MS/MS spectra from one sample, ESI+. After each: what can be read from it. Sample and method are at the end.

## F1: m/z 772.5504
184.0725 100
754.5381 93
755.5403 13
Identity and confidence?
Precursor loses H2O to 754.5381. Likely the lipid PC 34:3;O (C42H78NO9P, [M+H]+). This ion alone may not settle the call. Estimated probability 0.76.

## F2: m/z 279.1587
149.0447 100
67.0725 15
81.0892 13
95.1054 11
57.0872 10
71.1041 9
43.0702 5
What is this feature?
Likely siloxane background ion. Estimated probability 0.95.

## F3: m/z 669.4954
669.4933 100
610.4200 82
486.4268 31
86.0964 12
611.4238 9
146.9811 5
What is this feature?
Precursor loses C3H9N to 610.4200. Fragments: 610.4200 C32H62NNaO6P+, 86.0964 C5H12N+. Tentatively the lipid SM 30:1;O2 (C35H71N2O6P, [M+Na]+). Estimated probability 0.52.

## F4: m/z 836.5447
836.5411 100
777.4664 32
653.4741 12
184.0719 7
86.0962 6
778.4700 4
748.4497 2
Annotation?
Precursor loses C3H9N to 777.4664. Fragments with one fitting formula: 86.0962 C5H12N+. Formula: undetermined. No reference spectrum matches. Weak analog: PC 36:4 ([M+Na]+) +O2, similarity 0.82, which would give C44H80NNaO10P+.

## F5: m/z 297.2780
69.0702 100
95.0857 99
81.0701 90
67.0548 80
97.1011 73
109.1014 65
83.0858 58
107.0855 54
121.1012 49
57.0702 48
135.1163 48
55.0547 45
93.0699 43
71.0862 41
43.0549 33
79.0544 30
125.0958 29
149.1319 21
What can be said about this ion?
Peaks explained: 95.0857 C7H11+, 81.0701 C6H9+, 69.0702 C5H9+, 67.0548 C5H7+. Tentatively the lipid FA 18:1 methyl ester (C19H36O2, [M+H]+). Estimated probability 0.63.

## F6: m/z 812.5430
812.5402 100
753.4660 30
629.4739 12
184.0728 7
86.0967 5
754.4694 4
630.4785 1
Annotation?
Precursor loses C3H9N to 753.4660. Likely the lipid PC 34:2;O2 (C42H80NO10P, [M+Na]+). This ion alone may not settle the call. Estimated probability 0.86.

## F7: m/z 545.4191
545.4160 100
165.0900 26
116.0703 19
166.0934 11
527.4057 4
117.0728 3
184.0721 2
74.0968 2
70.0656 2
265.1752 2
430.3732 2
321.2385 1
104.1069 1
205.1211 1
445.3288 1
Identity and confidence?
Precursor loses H2O to 527.4057. Fragments with one fitting formula: 116.0703 C5H10NO2+, 74.0968 C4H12N+, 70.0656 C4H8N+. Formula candidates: C29H57N2O7+ (91% of fragment height). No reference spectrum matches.

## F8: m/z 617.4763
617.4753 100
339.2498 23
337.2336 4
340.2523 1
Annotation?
Tentative composition C36H66NaO6+. This ion alone may not settle the call. Estimated probability 0.71.

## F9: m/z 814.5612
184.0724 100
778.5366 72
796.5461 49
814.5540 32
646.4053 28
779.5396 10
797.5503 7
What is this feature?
Precursor loses H2O to 796.5461, 2 H2O to 778.5366. Peaks explained: 796.5461 C44H79NO9P+, 778.5366 C44H77NO8P+, 646.4053 C33H61NO9P+, 184.0724 C5H15NO4P+. Tentative composition C44H81NO10P+. Class: Glycerophospholipids. Estimated probability 0.83.

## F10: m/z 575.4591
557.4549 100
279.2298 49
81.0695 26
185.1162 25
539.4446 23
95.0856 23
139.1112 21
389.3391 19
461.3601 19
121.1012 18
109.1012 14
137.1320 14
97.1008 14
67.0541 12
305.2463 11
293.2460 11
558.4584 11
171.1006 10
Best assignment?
Fragment formulas: 557.4549 C36H61O4+, 279.2298 C18H31O2+, 81.0695 C6H9+. Tentatively the lipid FA 36:5;O3 (C36H62O5, [M+H]+). Estimated probability 0.52.

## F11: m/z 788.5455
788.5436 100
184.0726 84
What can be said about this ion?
Likely the lipid PS 36:2 (C42H78NO10P, [M+H]+). Estimated probability 0.84.

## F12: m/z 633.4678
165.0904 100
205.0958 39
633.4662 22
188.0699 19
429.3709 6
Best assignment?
Assigned ions: 205.0958 C11H13N2O2+, 188.0699 C11H10NO2+, 165.0904 C10H13O2+. Tentative composition C40H61N2O4+. Estimated probability 0.66.

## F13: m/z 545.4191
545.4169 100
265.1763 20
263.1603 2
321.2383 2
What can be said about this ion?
Fragment formulas: 321.2383 C18H34NaO3+, 265.1763 C14H26NaO3+, 263.1603 C14H24NaO3+. Tentative composition C32H58NaO5+. Estimated probability 0.69.

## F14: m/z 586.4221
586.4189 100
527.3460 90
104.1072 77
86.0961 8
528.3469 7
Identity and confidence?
Precursor loses C3H9N to 527.3460. Fragment formulas: 527.3460 C27H53NaO6P+, 104.1072 C5H14NO+, 86.0961 C5H12N+. Likely the lipid LPC O-22:1 (C30H62NO6P, [M+Na]+). Estimated probability 0.85.

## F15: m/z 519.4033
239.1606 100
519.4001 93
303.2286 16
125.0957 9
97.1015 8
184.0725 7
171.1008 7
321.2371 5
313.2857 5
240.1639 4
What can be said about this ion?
Fragments with one fitting formula: 97.1015 C7H13+. Formula candidates: C27H55N2O7+ (96% of fragment height). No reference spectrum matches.

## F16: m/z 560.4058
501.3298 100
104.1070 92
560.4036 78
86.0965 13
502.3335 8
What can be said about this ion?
Precursor loses C3H9N to 501.3298. Main product ions: 501.3298 C25H51NaO6P+, 104.1070 C5H14NO+, 86.0965 C5H12N+. Likely the lipid LPC O-20:0 (C28H60NO6P, [M+Na]+). Estimated probability 0.78.

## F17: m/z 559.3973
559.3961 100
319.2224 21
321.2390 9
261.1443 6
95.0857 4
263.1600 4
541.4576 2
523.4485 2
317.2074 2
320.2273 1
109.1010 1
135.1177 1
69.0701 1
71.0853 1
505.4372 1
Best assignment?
Fragments with one fitting formula: 109.1010 C8H13+, 95.0857 C7H11+. Formula: undetermined. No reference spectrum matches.

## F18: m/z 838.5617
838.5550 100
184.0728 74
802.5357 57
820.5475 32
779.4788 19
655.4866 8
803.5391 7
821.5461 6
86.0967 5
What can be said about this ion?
Precursor loses H2O to 820.5475, 2 H2O to 802.5357. Tentative composition C46H81NO10P+. Estimated probability 0.51.

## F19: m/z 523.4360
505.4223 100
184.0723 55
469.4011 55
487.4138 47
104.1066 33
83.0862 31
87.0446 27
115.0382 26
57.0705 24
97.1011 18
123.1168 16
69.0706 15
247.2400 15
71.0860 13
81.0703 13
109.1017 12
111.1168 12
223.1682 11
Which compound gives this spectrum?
Precursor loses H2O to 505.4223, 2 H2O to 487.4138, 3 H2O to 469.4011. Fragments with one fitting formula: 104.1066 C5H14NO+, 87.0446 C4H7O2+, 83.0862 C6H11+. Commonly read as 104.1066 (choline), though other structures fit. Formula: undetermined. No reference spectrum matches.

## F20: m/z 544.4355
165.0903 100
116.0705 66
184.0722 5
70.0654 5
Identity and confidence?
Fragment formulas: 165.0903 C10H13O2+, 116.0705 C5H10NO2+, 70.0654 C4H8N+. Ion C34H58NO4+, likely [M+H]+ of C34H57NO4; structure open. Class: Prenol lipids. Estimated probability 0.89.

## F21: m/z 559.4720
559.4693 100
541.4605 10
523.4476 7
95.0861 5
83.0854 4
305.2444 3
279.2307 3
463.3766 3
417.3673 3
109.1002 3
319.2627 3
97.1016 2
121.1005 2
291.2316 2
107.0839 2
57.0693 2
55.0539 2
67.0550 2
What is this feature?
Precursor loses H2O to 541.4605, 2 H2O to 523.4476. Fragments: 541.4605 C36H61O3+, 523.4476 C36H59O2+, 95.0861 C7H11+, 83.0854 C6H11+. Tentative composition C36H63O4+. Estimated probability 0.54.

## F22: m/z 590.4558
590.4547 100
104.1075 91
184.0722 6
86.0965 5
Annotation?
Fragments: 184.0722 C5H15NO4P+, 104.1075 C5H14NO+, 86.0965 C5H12N+. Tentatively the lipid LPC O-24:2 (C32H64NO6P, [M+H]+). Estimated probability 0.67.

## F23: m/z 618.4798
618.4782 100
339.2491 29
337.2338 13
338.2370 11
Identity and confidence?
Formula candidates: C34H69NO6P+ (100% of fragment height). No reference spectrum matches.

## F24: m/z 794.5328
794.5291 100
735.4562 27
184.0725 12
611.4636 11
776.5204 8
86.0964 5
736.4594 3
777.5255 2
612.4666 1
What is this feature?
Precursor loses H2O to 776.5204, C3H9N to 735.4562. Assigned ions: 776.5204 C42H76NNaO8P+, 735.4562 C39H69NaO9P+, 86.0964 C5H12N+. Likely the lipid PC 34:3;O (C42H78NO9P, [M+Na]+). Estimated probability 0.78.

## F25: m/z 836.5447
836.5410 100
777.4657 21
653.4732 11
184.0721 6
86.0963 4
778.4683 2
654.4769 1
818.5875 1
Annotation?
Precursor loses C3H9N to 777.4657. Likely the lipid PC 36:4;O2 (C44H80NO10P, [M+Na]+). This ion alone may not settle the call. Estimated probability 0.72.

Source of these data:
Sample origin: Homo sapiens
Mass spectrometer: 6545 Q-TOF LC/MS
Title: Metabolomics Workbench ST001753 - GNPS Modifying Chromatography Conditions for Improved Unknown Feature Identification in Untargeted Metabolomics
